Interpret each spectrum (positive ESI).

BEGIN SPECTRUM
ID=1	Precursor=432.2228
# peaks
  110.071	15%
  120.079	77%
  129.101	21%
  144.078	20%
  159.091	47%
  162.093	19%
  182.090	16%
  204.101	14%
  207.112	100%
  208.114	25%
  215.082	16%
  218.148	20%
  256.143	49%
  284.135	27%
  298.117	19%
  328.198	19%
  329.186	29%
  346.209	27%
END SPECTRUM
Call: Likely formula C21H29N5O5 ([M+H]+, ion C21H30N5O5+). This scan alone may not settle the call. Retention 3.3 min.
Assigned peaks: m/z 329.186 C19H25N2O3+; m/z 256.143 C15H18N3O+; m/z 218.148 C9H20N3O3+; m/z 207.112 C11H15N2O2+; m/z 204.101 C12H14NO2+; m/z 159.091 C10H11N2+; m/z 129.101 C6H13N2O+; m/z 120.079 C8H10N+; m/z 110.071 C5H8N3+

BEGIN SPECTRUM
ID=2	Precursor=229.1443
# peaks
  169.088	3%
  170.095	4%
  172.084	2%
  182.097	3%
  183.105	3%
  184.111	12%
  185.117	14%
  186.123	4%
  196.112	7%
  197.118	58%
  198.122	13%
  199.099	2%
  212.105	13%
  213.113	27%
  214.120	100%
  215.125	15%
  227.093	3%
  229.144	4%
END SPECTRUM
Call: Formula candidates: C12H21O4+ (score 0.48, explains 67%). Precursor loses CH4O to 197.118. Retention 3.3 min.

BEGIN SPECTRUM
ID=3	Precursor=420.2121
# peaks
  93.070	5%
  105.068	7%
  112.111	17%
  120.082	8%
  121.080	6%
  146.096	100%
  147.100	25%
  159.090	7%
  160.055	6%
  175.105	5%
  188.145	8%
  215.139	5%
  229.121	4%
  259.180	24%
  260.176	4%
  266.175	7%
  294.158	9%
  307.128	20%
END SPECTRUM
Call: Tentative composition C21H30N3O6+. Retention 3.5 min.
Assigned peaks: m/z 294.158 C18H20N3O+; m/z 266.175 C15H24NO3+; m/z 260.176 C15H22N3O+; m/z 259.180 C16H23N2O+; m/z 229.121 C15H17O2+; m/z 215.139 C10H19N2O3+; m/z 175.105 C7H15N2O3+; m/z 159.090 C10H11N2+; m/z 146.096 C10H12N+; m/z 112.111 C7H14N+; m/z 105.068 C8H9+; m/z 93.070 C7H9+

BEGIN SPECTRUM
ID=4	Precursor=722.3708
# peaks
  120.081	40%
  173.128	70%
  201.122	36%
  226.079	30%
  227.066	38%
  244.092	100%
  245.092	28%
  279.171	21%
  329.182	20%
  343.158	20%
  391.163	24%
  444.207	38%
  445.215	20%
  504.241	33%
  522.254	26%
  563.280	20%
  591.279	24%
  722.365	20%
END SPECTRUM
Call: Likely formula C33H51N7O11 ([M+H]+, ion C33H52N7O11+). This scan alone may not settle the call. Retention 3.5 min.
Assigned peaks: m/z 722.365 C33H52N7O11+ precursor; m/z 245.092 C13H13N2O3+; m/z 201.122 C9H17N2O3+; m/z 173.128 C8H17N2O2+; m/z 120.081 C8H10N+

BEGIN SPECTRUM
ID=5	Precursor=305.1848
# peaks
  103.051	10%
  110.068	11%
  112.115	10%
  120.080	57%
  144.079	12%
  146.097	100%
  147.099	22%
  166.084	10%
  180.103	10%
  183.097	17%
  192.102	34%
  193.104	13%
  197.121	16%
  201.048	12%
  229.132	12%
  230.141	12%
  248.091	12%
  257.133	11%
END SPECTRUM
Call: Tentative composition C17H25N2O3+. Retention 3.6 min.
Assigned peaks: m/z 229.132 C14H17N2O+ loss of C3H8O2; m/z 192.102 C11H14NO2+; m/z 166.084 C9H12NO2+; m/z 146.097 C10H12N+; m/z 144.079 C10H10N+; m/z 120.080 C8H10N+; m/z 103.051 C3H7N2O2+

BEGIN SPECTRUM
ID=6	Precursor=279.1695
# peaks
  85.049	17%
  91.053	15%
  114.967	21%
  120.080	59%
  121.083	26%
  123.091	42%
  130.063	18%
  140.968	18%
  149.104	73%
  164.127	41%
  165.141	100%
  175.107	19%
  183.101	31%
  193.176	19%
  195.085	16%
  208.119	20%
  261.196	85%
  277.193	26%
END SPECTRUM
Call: Composition C15H23N2O3+; not identified further. This scan alone may not settle the call. Retention 3.6 min.

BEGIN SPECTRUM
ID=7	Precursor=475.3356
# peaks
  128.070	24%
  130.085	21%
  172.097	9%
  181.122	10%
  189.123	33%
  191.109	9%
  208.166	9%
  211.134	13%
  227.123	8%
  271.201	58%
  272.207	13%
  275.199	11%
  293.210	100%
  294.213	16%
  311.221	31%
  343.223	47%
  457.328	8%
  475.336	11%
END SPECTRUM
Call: Not annotated. Retention 3.7 min.

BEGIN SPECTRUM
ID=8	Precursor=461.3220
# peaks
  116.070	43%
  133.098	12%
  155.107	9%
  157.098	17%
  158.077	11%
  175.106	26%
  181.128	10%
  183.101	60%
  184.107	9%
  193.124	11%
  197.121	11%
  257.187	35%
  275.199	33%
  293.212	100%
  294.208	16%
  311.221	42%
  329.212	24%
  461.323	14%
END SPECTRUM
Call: Fragments with one fitting formula: 155.107 C9H15O2+, 116.070 C5H10NO2+. Retention 3.7 min.

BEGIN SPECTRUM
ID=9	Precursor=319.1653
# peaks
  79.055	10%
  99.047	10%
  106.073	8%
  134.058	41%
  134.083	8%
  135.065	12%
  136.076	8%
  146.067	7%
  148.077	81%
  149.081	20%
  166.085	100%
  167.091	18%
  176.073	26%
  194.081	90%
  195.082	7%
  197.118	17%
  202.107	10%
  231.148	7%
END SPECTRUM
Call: Likely formula C17H22N2O4 ([M+H]+, ion C17H23N2O4+). Retention 3.8 min.
Assigned peaks: m/z 231.148 C14H19N2O+ loss of C3H4O3; m/z 202.107 C9H16NO4+; m/z 194.081 C10H12NO3+; m/z 166.085 C9H12NO2+; m/z 148.077 C9H10NO+; m/z 136.076 C8H10NO+; m/z 135.065 C5H11O4+; m/z 134.058 C8H8NO+; m/z 79.055 C6H7+

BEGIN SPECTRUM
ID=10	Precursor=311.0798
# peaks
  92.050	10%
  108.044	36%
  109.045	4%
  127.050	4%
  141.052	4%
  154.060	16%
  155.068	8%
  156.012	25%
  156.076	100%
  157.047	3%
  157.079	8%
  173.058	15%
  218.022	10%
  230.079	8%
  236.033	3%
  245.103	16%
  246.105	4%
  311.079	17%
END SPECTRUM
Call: Likely Sulfadimethoxine, COc1cc(NS(=O)(=O)c2ccc(N)cc2)nc(OC)n1 (C12H14N4O4S, [M+H]+). Likely class: Benzene and substituted derivatives. Retention 3.8 min.
Ranked candidates for C12H14N4O4S [M+H]+: Sulfadimethoxine, COc1cc(NS(=O)(=O)c2ccc(N)cc2)nc(OC)n1: 0.78; sulphamoprine, COc1cc(OC)nc(NS(=O)(=O)c2ccc(N)cc2)n1: 0.09; Sulfadoxine, COc1ncnc(NS(=O)(=O)c2ccc(N)cc2)c1OC: 0.05; something else: 0.08
Assigned peaks: m/z 311.079 C12H15N4O4S+ precursor; m/z 245.103 C12H13N4O2+ loss of H2O2S; m/z 218.022 C6H8N3O4S+ (piece *S(=O)(=O)Nc1cc(OC)nc(OC)n1); m/z 156.076 C6H10N3O2+ (piece *Nc1cc(OC)nc(OC)n1); m/z 156.012 C6H6NO2S+ (piece *S(=O)(=O)c1ccc(N)cc1); m/z 154.060 C6H8N3O2+ (piece *Nc1cc(OC)nc(OC)n1); m/z 127.050 C5H7N2O2+; m/z 108.044 C6H6NO+; m/z 92.050 C6H6N+ (piece *c1ccc(N)cc1)

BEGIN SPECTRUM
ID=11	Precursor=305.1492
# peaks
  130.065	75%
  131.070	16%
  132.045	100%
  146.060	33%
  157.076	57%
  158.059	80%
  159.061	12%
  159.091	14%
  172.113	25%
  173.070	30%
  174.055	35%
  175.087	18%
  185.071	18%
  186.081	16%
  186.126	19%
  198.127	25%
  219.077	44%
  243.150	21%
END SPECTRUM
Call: Likely formula C16H20N2O4 ([M+H]+, ion C16H21N2O4+). Retention 3.9 min.
Assigned peaks: m/z 243.150 C15H19N2O+ loss of CH2O3; m/z 198.127 C14H16N+; m/z 186.126 C13H16N+; m/z 185.071 C11H9N2O+; m/z 175.087 C10H11N2O+; m/z 174.055 C10H8NO2+; m/z 173.070 C10H9N2O+; m/z 172.113 C12H14N+; m/z 159.091 C10H11N2+; m/z 158.059 C10H8NO+; m/z 157.076 C10H9N2+; m/z 146.060 C9H8NO+; m/z 132.045 C8H6NO+; m/z 130.065 C9H8N+

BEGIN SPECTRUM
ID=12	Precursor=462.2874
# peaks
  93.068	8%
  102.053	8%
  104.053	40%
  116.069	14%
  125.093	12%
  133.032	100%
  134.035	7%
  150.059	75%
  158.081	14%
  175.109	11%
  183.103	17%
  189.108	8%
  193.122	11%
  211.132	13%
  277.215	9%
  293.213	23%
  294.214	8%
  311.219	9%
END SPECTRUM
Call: Tentative composition C23H44NO6S+. Retention 3.9 min.
Assigned peaks: m/z 311.219 C18H31O4+; m/z 277.215 C18H29O2+; m/z 211.132 C12H19O3+; m/z 193.122 C12H17O2+; m/z 175.109 C12H15O+; m/z 158.081 C7H12NO3+; m/z 150.059 C5H12NO2S+; m/z 133.032 C5H9O2S+; m/z 116.069 C5H10NO2+; m/z 104.053 C4H10NS+; m/z 102.053 C4H8NO2+; m/z 93.068 C7H9+

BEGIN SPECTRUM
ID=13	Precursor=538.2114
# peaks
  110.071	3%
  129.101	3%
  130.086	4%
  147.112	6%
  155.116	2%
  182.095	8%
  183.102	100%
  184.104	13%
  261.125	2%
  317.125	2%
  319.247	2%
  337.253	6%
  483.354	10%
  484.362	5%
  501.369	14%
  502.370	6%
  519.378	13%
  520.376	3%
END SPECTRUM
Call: Tentative composition C22H36NO14+. This scan alone may not settle the call. Retention 3.9 min.
Assigned peaks: m/z 183.102 C10H15O3+; m/z 182.095 C13H12N+

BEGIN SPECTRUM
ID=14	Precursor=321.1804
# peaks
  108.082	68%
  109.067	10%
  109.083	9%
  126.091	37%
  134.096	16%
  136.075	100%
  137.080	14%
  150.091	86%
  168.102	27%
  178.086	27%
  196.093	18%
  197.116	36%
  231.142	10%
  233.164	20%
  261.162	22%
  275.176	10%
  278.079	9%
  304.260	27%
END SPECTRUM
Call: Likely formula C17H24N2O4 ([M+H]+, ion C17H25N2O4+). Retention 4.0 min.
Assigned peaks: m/z 275.176 C16H23N2O2+ loss of CH2O2; m/z 233.164 C14H21N2O+ loss of C3H4O3; m/z 197.116 C11H17O3+; m/z 178.086 C10H12NO2+; m/z 168.102 C9H14NO2+; m/z 150.091 C9H12NO+; m/z 136.075 C8H10NO+; m/z 134.096 C9H12N+; m/z 126.091 C7H12NO+

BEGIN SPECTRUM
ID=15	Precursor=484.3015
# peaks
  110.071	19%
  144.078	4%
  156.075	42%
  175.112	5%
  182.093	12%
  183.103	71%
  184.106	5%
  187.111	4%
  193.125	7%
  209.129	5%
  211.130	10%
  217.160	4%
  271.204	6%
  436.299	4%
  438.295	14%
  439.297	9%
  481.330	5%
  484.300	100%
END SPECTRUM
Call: Precursor loses CH2O2 to 438.295. Retention 4.0 min.

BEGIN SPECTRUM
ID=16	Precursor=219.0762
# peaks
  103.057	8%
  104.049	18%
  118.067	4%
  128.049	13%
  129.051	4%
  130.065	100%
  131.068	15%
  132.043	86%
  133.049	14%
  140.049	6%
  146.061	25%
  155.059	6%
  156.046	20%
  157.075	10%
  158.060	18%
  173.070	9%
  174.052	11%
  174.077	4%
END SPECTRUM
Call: Likely formula C11H10N2O3 ([M+H]+, ion C11H11N2O3+). Retention 4.0 min.
Assigned peaks: m/z 174.052 C10H8NO2+ loss of CH3NO; m/z 173.070 C10H9N2O+ loss of CH2O2; m/z 158.060 C10H8NO+ loss of CH3NO2; m/z 157.075 C10H9N2+ loss of CH2O3; m/z 156.046 C10H6NO+ loss of CH5NO2; m/z 155.059 C10H7N2+ loss of CH2O2 + H2O; m/z 146.061 C9H8NO+ loss of C2H3NO2; m/z 140.049 C10H6N+ loss of CH5NO3; m/z 132.043 C8H6NO+ loss of C3H5NO2; m/z 130.065 C9H8N+ loss of C2H3NO3; m/z 128.049 C9H6N+ loss of C2H5NO3; m/z 104.049 C7H6N+

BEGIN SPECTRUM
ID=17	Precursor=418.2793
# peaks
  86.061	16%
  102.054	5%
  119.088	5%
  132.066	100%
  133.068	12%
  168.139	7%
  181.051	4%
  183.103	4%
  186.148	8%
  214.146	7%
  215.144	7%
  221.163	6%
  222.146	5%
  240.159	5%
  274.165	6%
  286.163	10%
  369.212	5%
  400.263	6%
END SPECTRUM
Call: Tentative composition C21H40NO7+. This scan alone may not settle the call. Retention 4.1 min.
Assigned peaks: m/z 400.263 C21H38NO6+ loss of H2O; m/z 286.163 C14H24NO5+; m/z 274.165 C13H24NO5+; m/z 240.159 C13H22NO3+; m/z 222.146 C13H20NO2+; m/z 215.144 C15H19O+; m/z 186.148 C10H20NO2+; m/z 168.139 C10H18NO+; m/z 132.066 C5H10NO3+; m/z 102.054 C4H8NO2+; m/z 86.061 C4H8NO+

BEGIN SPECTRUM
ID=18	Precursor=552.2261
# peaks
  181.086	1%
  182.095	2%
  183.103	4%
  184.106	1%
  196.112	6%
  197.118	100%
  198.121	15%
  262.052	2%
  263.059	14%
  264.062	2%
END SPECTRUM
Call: Tentative composition C23H38NO14+. This scan alone may not settle the call. Retention 4.1 min.
Assigned peaks: m/z 263.059 C6H15O11+; m/z 197.118 C11H17O3+; m/z 196.112 C14H14N+

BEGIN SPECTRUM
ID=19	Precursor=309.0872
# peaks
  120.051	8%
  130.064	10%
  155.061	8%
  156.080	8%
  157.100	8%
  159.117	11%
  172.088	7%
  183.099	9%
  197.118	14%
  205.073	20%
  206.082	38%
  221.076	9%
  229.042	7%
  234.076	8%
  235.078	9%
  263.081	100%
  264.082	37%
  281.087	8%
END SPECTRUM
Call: Composition C17H13N2O4+; not identified further. This scan alone may not settle the call. Retention 4.1 min.

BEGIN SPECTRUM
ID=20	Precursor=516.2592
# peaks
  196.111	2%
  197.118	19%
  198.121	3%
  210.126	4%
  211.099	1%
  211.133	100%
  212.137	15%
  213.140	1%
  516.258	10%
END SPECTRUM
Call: Tentative composition C28H38NO8+. This scan alone may not settle the call. Retention 4.3 min.
Assigned peaks: m/z 516.258 C28H38NO8+ precursor; m/z 211.133 C12H19O3+; m/z 210.126 C15H16N+; m/z 197.118 C11H17O3+

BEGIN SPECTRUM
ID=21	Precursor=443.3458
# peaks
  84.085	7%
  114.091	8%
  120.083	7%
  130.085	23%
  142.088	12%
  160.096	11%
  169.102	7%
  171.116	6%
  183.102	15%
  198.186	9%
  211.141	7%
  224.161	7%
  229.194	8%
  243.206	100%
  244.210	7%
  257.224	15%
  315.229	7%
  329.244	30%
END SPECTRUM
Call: Formula candidates: C24H47N2O5+ (score 0.40, explains 80%). Retention 4.3 min.

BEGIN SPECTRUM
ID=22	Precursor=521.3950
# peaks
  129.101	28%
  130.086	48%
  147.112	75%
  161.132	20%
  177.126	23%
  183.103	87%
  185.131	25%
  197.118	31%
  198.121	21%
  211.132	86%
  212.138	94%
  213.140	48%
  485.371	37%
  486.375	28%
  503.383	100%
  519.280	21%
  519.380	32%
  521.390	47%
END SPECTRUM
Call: [M+H]+ of C30H52N2O5; probably Lys-CDCA, CC(CCC(=O)NC(CCCCN)C(=O)O)C1CCC2C3C(O)CC4CC(O)CCC4(C)C3CCC12C or a near isomer. Retention 4.3 min.
Assigned peaks: m/z 521.390 C30H53N2O5+ precursor; m/z 503.383 C30H51N2O4+ loss of H2O; m/z 485.371 C30H49N2O3+ loss of 2 H2O; m/z 213.140 C14H17N2+; m/z 211.132 C12H19O3+; m/z 197.118 C11H17O3+; m/z 185.131 C14H17+; m/z 177.126 C12H17O+; m/z 161.132 C12H17+; m/z 147.112 C6H15N2O2+; m/z 130.086 C6H12NO2+; m/z 129.101 C6H13N2O+

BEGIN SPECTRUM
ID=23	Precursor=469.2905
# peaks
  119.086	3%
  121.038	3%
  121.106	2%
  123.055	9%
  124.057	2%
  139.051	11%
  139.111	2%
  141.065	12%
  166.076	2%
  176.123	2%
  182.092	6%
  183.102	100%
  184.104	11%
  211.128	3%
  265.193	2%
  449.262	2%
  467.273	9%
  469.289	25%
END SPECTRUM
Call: Tentative composition C29H41O5+. Another ion of the same compound would help confirm this. Retention 4.4 min.
Assigned peaks: m/z 469.289 C29H41O5+ precursor; m/z 183.102 C10H15O3+

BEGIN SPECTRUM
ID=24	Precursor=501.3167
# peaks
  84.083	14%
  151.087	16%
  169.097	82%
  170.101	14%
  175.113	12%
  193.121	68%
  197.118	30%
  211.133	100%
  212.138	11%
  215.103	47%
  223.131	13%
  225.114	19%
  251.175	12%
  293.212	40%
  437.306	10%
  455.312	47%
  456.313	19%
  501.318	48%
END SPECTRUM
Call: Formula candidates: C25H45N2O8+ (score 0.32, explains 92%). Precursor loses CH2O2 to 455.312. Retention 4.4 min.

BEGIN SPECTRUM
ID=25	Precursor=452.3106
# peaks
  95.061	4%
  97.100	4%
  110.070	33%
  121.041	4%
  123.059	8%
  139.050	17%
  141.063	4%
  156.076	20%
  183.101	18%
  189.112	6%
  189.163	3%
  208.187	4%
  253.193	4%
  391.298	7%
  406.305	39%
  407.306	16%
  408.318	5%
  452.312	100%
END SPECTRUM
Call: Likely formula C24H41N3O5 ([M+H]+, ion C24H42N3O5+). This scan alone may not settle the call. Retention 4.4 min.
Assigned peaks: m/z 452.312 C24H42N3O5+ precursor; m/z 408.318 C23H42N3O3+ loss of CO2; m/z 406.305 C23H40N3O3+ loss of CH2O2; m/z 391.298 C23H39N2O3+ loss of CH3NO2; m/z 253.193 C14H25N2O2+; m/z 189.163 C14H21+; m/z 189.112 C9H17O4+; m/z 183.101 C10H15O3+; m/z 156.076 C6H10N3O2+; m/z 139.050 C6H7N2O2+; m/z 110.070 C5H8N3+; m/z 97.100 C7H13+; m/z 95.061 C5H7N2+

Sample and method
Organism: Mus musculus
MS platform: impact
Study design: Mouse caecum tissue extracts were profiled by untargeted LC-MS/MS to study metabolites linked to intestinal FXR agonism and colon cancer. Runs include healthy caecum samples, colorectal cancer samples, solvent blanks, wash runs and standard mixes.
Material: caecum tissue
Method: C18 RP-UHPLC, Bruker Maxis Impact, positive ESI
Health: healthy
Extract: methanol-water (1:1)
Data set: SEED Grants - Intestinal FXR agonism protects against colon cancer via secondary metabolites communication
Keywords: SEED Grants, Mouse, GNPS, Metabolomics
